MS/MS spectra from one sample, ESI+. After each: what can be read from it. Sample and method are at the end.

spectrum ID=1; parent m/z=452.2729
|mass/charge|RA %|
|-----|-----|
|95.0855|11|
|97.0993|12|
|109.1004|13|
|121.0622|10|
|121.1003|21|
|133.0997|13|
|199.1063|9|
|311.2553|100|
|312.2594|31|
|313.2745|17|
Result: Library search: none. No formula scored well. Precursor loses C2H8NO4P to 311.2553. Fragments with one fitting formula: 121.1003 C9H13+, 109.1004 C8H13+, 95.0855 C7H11+. RT = 6.2 min

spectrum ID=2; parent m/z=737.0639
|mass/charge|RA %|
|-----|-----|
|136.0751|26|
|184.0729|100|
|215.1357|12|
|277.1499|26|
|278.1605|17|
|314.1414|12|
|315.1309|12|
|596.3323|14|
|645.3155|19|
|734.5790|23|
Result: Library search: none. No formula scored well. Fragments with one fitting formula: 136.0751 C8H10NO+. RT = 6.3 min

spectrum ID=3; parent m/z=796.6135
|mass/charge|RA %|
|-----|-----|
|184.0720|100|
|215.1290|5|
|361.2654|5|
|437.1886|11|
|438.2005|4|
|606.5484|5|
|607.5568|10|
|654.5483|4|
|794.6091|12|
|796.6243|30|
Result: Ion formula probably C44H88NNaO7P+. This ion alone may not settle the call. Estimated probability 0.78. RT = 6.5 min

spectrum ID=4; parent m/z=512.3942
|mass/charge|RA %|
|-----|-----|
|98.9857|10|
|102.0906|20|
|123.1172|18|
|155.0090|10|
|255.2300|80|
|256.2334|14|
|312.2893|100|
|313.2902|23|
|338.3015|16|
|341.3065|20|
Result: Ion formula probably C29H54NO6+. A better scan would help confirm this. RT = 7.5 min

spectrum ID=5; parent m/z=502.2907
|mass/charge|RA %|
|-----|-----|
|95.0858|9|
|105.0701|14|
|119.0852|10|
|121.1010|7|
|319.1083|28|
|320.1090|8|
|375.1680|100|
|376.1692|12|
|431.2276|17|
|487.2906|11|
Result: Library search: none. No formula scored well. Fragments with one fitting formula: 121.1010 C9H13+, 119.0852 C9H11+, 105.0701 C8H9+, 95.0858 C7H11+. RT = 8.2 min

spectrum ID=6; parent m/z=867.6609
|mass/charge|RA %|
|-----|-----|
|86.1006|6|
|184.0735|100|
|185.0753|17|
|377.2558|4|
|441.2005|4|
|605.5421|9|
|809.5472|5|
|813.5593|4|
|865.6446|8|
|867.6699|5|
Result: Ion formula probably C49H92N2O8P+. Estimated probability 0.54. RT = 10.0 min

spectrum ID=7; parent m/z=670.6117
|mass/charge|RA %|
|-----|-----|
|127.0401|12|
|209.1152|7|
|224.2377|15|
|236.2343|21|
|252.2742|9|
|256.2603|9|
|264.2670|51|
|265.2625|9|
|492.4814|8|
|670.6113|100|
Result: Likely the lipid Cer 44:5;O2 (C44H79NO3, [M+H]+). RT = 10.3 min

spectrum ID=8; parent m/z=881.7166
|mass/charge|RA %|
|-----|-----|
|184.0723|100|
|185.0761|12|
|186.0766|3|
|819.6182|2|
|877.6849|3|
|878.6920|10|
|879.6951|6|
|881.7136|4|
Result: Likely the lipid PC O-44:4 (C52H98NO7P, [M+H]+). The selected precursor is its M+1 isotope peak. Estimated probability 0.71. RT = 10.5 min

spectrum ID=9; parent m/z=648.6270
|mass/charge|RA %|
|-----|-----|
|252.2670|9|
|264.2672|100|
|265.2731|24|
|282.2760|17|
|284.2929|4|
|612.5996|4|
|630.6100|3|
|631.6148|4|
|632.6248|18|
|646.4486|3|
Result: Likely the lipid Cer 42:2;O2 (C42H81NO3, [M+H]+). A better scan would help confirm this. Estimated probability 0.70. RT = 10.6 min

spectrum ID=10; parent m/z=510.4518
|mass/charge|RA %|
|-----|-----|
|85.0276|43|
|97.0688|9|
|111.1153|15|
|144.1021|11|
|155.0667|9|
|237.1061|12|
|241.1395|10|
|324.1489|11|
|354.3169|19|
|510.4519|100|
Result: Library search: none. No formula scored well. Fragments with one fitting formula: 144.1021 C7H14NO2+, 85.0276 C4H5O2+. RT = 11.1 min

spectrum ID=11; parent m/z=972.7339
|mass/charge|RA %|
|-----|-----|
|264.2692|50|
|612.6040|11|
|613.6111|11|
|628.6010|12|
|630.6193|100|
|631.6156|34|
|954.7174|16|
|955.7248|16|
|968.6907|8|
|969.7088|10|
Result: Assigned ions: 954.7174 C54H100NO12+, 628.6010 C42H78NO2+, 613.6111 C39H81O4+. Ion formula C54H102NO13+; adduct and structure open. RT = 11.2 min

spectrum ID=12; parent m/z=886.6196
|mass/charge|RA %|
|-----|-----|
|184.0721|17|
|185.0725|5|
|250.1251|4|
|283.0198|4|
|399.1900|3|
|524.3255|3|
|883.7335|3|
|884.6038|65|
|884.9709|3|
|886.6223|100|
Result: Ion formula probably C46H89NNaO13+. This ion alone may not settle the call. RT = 12.8 min

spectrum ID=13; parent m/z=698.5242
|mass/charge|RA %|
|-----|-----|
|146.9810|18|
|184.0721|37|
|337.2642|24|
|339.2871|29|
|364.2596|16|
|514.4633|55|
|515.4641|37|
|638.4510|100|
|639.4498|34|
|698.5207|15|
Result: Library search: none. No formula scored well. Precursor loses C3H9N to 639.4498. RT = 12.9 min

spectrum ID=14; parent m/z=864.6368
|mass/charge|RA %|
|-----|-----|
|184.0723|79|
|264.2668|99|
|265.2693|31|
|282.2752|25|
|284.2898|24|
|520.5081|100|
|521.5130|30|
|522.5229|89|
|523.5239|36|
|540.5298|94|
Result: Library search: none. No formula scored well. Precursor loses C12H20O10 to 540.5298. RT = 12.9 min

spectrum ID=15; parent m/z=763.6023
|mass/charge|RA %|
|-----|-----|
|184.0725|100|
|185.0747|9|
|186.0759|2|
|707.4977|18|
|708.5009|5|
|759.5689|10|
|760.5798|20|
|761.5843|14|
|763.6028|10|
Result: Likely the lipid PC 34:0 (C42H84NO8P, [M+H]+). The selected precursor is its M+1 isotope peak. Estimated probability 0.87. RT = 13.2 min

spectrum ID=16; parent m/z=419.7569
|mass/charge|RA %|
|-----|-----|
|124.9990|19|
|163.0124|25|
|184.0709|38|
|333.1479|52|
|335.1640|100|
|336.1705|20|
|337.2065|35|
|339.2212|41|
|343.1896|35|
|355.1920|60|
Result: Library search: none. No formula scored well. RT = 13.4 min

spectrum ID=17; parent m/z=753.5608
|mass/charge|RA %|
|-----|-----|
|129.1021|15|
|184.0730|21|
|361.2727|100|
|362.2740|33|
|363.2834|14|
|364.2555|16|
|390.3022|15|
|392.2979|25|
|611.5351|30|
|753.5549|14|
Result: Ion formula probably C43H79NO7P+. The selected precursor is its M+1 isotope peak. RT = 13.5 min

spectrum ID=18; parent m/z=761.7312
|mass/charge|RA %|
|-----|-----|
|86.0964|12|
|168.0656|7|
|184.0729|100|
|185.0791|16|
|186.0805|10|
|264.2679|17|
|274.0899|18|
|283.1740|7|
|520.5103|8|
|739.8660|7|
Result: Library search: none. No formula scored well. Fragments with one fitting formula: 168.0656 C8H10NO3+, 86.0964 C5H12N+. RT = 13.6 min

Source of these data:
Organism: Homo sapiens
MS platform: maXis
Material: sputum
Clinical group: cystic fibrosis
Method: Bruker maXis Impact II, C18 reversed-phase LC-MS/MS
Extract: ethyl acetate and methanol
Study: Longitudinal CF Sputum Samples
MassIVE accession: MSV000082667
